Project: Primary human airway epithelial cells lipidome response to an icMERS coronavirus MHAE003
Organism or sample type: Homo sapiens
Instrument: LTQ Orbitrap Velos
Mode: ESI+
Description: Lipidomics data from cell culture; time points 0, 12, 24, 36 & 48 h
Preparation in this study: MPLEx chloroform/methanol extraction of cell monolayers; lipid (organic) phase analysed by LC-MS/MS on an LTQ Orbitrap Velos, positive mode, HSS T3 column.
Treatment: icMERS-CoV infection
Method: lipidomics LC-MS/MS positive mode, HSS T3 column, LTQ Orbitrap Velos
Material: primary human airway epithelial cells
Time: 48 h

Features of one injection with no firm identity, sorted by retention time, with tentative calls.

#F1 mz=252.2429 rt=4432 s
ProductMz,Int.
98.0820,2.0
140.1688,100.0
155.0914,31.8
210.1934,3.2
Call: Composition C15H30N3+; not identified further. This scan alone may not settle the call. Much of the strong signal is not assigned to this ion.

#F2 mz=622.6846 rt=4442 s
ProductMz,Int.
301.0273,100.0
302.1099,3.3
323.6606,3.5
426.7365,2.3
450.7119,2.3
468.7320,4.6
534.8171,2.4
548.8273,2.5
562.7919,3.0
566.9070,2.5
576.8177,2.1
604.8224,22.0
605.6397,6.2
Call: Best ion formula, uncertain: C42H88NO+. This scan alone may not settle the call.

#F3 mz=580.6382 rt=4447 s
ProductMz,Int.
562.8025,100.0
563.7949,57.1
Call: Composition C39H82NO+; not identified further. This scan alone may not settle the call.

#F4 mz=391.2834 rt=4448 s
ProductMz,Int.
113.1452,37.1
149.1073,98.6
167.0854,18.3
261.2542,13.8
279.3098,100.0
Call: Best ion formula, uncertain: C24H39O4+. This scan alone may not settle the call. Much of the strong signal is not assigned to this ion.

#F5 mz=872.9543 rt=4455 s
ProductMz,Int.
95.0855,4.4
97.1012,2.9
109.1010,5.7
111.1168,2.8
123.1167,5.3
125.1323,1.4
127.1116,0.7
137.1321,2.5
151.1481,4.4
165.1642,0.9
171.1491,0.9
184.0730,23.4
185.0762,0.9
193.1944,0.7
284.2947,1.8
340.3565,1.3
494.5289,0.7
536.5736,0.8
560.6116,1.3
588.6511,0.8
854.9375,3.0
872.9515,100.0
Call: Fragments with one fitting formula: 151.1481 C11H19+, 137.1321 C10H17+, 125.1323 C9H17+, 123.1167 C9H15+, 111.1168 C8H15+, 109.1010 C8H13+, 97.1012 C7H13+, 95.0855 C7H11+.

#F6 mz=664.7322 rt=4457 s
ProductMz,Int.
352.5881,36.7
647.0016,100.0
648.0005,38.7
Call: Likely inorganic or metal-containing ion. This scan alone may not settle the call.

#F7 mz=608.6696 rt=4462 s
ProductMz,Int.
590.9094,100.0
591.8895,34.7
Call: Best ion formula, uncertain: C41H86NO+. This scan alone may not settle the call.

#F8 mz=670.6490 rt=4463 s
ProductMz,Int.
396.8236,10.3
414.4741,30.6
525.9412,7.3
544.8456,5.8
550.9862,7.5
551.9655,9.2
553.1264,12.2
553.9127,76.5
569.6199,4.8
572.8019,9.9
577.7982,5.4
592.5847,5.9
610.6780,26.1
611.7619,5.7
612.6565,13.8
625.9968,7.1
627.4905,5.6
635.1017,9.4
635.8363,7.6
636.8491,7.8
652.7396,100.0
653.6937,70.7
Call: Best ion formula, uncertain: C45H84NO2+. This scan alone may not settle the call.

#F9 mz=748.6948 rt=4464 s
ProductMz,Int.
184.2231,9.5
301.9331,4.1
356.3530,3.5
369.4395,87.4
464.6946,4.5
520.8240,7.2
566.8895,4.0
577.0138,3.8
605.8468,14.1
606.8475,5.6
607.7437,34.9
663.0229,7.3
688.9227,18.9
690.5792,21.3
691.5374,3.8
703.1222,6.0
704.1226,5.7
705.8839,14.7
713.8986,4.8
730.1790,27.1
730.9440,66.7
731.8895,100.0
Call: Best ion formula, uncertain: C51H90NO2+.

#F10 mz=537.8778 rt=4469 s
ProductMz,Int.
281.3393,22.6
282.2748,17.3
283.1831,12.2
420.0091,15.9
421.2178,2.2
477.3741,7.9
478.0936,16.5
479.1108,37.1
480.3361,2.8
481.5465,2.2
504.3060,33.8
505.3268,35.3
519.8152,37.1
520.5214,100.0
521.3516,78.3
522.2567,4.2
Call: Likely inorganic or metal-containing ion. This scan alone may not settle the call.

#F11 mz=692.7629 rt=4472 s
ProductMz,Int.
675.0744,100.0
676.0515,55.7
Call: Likely inorganic or metal-containing ion. This scan alone may not settle the call.

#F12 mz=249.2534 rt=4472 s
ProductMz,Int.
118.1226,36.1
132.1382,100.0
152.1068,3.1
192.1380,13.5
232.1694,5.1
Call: Fragments with one fitting formula: 132.1382 C7H18NO+, 118.1226 C6H16NO+.

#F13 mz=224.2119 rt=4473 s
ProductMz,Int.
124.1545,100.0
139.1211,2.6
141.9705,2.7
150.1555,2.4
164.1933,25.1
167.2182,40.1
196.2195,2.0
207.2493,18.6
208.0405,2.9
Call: Composition C13H26N3+; not identified further. This scan alone may not settle the call. Much of the strong signal is not assigned to this ion.

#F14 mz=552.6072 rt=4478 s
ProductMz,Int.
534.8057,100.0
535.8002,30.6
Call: Likely inorganic or metal-containing ion. This scan alone may not settle the call.

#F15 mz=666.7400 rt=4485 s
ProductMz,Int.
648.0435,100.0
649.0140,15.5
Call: Likely inorganic or metal-containing ion. This scan alone may not settle the call.

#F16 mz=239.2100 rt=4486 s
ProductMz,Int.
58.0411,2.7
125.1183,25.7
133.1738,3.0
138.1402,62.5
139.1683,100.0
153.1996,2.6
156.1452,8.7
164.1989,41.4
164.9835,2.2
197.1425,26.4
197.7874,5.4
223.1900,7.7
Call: Composition C14H27N2O+; not identified further. This scan alone may not settle the call. Much of the strong signal is not assigned to this ion.

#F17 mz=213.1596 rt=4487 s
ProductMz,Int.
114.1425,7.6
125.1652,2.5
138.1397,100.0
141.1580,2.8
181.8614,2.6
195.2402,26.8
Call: Ion C11H21N2O2+, likely [M+H]+ of C11H20N2O2; structure open. This scan alone may not settle the call.

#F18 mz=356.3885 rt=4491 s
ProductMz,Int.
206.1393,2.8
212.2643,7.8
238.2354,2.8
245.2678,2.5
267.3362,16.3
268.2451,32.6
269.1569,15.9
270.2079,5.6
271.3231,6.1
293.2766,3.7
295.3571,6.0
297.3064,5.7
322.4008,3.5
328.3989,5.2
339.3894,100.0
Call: Best ion formula, uncertain: C23H50NO+. This scan alone may not settle the call. Much of the strong signal is not assigned to this ion.

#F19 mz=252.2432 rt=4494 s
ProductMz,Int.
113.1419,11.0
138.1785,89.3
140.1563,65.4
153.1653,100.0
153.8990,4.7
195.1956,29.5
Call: Composition C15H30N3+; not identified further. This scan alone may not settle the call. Much of the strong signal is not assigned to this ion.

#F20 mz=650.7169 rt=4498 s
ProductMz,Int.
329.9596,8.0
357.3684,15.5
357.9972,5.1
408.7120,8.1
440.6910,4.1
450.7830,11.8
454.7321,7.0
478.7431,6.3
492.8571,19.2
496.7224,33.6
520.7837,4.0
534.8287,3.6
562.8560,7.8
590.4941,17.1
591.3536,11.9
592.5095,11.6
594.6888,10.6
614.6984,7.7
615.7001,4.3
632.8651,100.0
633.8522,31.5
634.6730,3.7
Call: Likely inorganic or metal-containing ion.

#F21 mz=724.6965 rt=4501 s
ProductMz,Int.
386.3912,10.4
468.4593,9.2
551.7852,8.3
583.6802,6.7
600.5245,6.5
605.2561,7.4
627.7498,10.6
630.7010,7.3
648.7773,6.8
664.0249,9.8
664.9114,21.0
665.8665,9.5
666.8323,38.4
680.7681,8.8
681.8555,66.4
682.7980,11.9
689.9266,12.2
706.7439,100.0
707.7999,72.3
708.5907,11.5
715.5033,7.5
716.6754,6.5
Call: Best ion formula, uncertain: C49H90NO2+. This scan alone may not settle the call. Much of the strong signal is not assigned to this ion.

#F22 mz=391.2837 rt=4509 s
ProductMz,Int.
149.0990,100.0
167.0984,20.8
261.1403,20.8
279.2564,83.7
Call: Composition C24H39O4+; not identified further. This scan alone may not settle the call. Much of the strong signal is not assigned to this ion.
